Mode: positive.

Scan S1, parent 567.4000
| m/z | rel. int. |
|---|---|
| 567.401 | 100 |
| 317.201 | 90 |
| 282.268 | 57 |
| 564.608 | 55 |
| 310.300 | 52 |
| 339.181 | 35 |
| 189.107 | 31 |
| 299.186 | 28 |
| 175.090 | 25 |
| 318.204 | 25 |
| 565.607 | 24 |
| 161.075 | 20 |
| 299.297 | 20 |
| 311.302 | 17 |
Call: Formula: undetermined. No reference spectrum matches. Elutes at 10.1 min.

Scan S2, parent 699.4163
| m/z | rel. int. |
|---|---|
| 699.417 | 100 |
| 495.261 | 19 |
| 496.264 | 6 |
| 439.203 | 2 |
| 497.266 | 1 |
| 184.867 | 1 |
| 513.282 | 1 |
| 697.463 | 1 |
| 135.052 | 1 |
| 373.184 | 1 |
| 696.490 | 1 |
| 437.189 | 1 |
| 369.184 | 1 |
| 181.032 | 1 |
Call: Formula: undetermined. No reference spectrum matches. Elutes at 9.7 min.

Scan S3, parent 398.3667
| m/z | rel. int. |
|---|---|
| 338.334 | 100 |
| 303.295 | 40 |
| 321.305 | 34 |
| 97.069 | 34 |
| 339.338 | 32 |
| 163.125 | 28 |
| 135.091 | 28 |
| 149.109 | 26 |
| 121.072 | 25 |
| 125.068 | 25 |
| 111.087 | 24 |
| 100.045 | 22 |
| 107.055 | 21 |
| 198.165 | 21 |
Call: Formula: undetermined. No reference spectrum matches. Elutes at 8.7 min.

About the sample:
MS platform: maXis
Preparation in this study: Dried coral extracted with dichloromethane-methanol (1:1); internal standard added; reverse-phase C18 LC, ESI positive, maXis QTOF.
Sample: method: C18 reverse phase, ESI positive, maXis; extract: dichloromethane-methanol (1:1); run type: standard
Project: Sarcophyton coral samples from Palau
